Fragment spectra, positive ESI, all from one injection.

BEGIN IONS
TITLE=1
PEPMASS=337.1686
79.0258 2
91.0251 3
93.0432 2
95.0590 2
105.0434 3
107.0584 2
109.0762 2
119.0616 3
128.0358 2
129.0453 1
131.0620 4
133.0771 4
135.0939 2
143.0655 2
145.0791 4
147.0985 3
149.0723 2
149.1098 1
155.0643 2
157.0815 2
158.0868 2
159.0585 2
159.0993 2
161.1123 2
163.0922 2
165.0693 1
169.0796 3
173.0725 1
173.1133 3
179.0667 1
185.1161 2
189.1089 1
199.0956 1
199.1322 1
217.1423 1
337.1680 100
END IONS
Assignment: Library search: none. No confident formula. Small ions: 129.0453 C8H5N2+, 109.0762 C6H9N2+. Elutes at 5.1 min.

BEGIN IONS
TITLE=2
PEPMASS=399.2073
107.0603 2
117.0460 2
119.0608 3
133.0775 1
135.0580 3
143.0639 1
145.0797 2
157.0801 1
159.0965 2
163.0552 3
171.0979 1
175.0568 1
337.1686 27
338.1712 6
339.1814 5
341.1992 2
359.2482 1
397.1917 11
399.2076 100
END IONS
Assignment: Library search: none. No confident formula. Small ions: 119.0608 C7H7N2+, 107.0603 C6H7N2+. Elutes at 5.2 min.

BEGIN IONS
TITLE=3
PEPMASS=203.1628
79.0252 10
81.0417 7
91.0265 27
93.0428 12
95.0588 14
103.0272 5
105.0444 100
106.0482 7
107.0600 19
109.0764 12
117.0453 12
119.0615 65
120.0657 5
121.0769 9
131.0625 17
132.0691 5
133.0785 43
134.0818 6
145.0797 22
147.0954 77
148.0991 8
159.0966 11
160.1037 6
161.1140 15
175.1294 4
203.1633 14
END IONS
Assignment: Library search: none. No confident formula. Elutes at 5.4 min.

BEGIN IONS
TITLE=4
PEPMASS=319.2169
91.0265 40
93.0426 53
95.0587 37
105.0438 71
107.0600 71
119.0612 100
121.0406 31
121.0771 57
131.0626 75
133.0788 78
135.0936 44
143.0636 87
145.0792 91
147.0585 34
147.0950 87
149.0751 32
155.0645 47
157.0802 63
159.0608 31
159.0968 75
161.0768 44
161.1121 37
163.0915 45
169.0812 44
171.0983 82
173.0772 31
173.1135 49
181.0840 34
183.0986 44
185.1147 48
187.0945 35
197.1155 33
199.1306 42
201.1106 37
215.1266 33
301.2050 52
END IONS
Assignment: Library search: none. No confident formula. Neutral losses: H2O to 301.2050. Small ions: 107.0600 C6H7N2+. Elutes at 5.1 min.

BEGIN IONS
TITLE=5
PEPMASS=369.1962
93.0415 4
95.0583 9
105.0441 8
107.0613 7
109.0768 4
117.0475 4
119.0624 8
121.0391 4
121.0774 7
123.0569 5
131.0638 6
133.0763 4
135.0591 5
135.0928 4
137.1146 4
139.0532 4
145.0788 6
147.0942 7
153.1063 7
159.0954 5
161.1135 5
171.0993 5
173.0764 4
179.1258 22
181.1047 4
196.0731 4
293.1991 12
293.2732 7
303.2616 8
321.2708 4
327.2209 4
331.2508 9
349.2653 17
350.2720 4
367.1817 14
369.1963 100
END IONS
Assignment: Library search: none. No confident formula. Small ions: 105.0441 C6H5N2+. Elutes at 5.5 min.

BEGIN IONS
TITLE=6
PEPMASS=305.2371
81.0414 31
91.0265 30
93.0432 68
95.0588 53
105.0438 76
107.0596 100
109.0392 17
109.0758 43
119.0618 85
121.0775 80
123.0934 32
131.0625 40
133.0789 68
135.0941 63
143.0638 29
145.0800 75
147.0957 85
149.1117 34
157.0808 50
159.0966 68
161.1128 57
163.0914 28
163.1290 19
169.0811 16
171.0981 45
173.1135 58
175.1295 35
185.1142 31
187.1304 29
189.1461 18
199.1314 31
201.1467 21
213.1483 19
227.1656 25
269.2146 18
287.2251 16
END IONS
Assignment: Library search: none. No confident formula. Neutral losses: H2O to 287.2251, 2 H2O to 269.2146. Elutes at 5.3 min.

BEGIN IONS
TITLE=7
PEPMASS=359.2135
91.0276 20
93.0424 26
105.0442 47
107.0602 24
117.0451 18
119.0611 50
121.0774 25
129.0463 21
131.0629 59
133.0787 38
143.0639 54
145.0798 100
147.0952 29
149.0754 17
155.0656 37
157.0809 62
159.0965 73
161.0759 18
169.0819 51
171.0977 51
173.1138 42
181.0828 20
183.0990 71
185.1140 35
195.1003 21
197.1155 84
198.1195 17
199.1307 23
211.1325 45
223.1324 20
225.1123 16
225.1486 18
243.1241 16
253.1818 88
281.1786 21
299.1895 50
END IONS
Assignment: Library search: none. No confident formula. Small ions: 117.0451 C7H5N2+, 107.0602 C6H7N2+, 105.0442 C6H5N2+. Elutes at 5.5 min.

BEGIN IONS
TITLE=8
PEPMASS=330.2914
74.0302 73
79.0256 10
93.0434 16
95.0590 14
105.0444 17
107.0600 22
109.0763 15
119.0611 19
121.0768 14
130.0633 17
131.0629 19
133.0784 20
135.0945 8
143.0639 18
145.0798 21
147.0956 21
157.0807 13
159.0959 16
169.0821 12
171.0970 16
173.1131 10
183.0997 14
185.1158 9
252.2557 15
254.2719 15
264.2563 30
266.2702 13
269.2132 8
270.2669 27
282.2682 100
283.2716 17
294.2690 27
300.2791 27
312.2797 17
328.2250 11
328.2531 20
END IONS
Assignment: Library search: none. No confident formula. Neutral losses: H2O to 312.2797, CH2O to 300.2791, 2 H2O to 294.2690. Small ions: 109.0763 C6H9N2+, 107.0600 C6H7N2+, 105.0444 C6H5N2+. Elutes at 5.2 min.

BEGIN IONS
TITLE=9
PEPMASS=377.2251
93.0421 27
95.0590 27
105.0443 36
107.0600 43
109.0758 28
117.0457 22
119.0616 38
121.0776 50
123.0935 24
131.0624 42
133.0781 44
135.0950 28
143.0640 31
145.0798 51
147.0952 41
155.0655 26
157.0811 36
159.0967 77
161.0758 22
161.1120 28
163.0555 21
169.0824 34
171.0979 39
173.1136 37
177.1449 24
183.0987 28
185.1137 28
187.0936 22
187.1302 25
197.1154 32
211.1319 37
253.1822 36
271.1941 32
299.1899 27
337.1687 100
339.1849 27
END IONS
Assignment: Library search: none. No confident formula. Small ions: 109.0758 C6H9N2+, 107.0600 C6H7N2+, 105.0443 C6H5N2+. Elutes at 5.4 min.

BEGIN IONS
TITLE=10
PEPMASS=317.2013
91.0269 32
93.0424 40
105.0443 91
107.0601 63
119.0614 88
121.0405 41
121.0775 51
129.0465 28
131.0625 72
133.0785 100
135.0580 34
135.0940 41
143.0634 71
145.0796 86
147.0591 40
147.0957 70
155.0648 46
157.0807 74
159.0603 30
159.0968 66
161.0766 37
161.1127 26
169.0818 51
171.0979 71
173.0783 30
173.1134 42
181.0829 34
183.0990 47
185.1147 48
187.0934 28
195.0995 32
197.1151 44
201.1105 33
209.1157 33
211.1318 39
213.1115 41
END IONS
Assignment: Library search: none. No confident formula. Small ions: 107.0601 C6H7N2+, 105.0443 C6H5N2+. Elutes at 5.4 min.

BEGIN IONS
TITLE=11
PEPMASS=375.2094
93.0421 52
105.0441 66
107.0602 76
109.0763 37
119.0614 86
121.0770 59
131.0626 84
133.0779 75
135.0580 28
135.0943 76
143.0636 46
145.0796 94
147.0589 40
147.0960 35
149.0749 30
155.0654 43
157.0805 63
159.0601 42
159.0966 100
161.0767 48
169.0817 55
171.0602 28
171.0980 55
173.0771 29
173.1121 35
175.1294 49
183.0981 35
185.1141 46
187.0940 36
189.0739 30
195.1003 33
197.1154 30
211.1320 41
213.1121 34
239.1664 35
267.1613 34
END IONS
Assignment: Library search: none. No confident formula. Small ions: 109.0763 C6H9N2+, 107.0602 C6H7N2+. Elutes at 5.2 min.

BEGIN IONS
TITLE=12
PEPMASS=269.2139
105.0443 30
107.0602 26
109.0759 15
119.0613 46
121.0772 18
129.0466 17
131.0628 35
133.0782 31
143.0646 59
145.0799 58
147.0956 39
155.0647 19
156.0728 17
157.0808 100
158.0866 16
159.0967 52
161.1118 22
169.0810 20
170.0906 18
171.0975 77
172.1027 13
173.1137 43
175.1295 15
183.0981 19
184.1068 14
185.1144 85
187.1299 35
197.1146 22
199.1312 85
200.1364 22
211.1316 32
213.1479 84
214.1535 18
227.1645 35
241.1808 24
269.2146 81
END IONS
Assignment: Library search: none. No confident formula. Elutes at 5.2 min.

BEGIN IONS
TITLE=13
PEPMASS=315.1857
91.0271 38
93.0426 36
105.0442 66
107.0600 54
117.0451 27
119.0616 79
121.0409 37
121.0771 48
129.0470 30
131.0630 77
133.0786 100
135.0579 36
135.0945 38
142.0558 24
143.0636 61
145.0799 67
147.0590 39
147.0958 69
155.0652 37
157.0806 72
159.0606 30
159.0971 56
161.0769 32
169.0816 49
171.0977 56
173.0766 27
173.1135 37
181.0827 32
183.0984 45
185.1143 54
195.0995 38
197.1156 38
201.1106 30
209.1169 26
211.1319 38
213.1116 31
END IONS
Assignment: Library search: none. No confident formula. Small ions: 117.0451 C7H5N2+, 107.0600 C6H7N2+, 105.0442 C6H5N2+. Elutes at 5.4 min.

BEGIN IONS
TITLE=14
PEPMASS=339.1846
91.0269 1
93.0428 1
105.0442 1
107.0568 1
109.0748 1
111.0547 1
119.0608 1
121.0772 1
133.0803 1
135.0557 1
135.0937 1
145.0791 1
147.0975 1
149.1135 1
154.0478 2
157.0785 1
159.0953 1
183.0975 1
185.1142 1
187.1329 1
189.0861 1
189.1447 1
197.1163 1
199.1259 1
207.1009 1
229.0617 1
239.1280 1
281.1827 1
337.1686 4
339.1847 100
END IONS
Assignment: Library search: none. No confident formula. Small ions: 119.0608 C7H7N2+, 111.0547 C5H7N2O+, 105.0442 C6H5N2+. Elutes at 5.2 min.

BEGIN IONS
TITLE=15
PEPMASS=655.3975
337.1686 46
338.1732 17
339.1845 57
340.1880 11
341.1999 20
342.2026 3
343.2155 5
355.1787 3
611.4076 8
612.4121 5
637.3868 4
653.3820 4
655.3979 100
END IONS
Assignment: C40H56NaO6+; most likely C40H56O6 as [M+Na]+. No structure assigned. Elutes at 5.5 min.

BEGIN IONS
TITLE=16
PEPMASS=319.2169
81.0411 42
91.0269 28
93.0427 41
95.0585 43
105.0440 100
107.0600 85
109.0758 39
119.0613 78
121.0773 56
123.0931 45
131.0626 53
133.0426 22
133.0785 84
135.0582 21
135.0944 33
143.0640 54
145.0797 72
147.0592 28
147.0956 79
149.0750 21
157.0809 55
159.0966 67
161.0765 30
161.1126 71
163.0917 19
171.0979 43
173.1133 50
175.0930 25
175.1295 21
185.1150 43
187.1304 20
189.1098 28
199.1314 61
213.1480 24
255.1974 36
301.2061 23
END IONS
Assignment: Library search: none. No confident formula. Neutral losses: H2O to 301.2061. Small ions: 109.0758 C6H9N2+, 107.0600 C6H7N2+. Elutes at 5.6 min.

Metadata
Organism: Sarcophyton glaucum
Mass spectrometer: maXis
Study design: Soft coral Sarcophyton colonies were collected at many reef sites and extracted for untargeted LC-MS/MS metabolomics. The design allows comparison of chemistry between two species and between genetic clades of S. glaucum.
Method: C18 reverse phase, ESI positive, maXis
Extract: dichloromethane-methanol (1:1)
Latitude and longitude as deposited: 7.18 N, 134.36 E
Genotype: clade F
Material: soft coral tissue, dried
Study: Sarcophyton coral samples from Palau
Keywords: coral
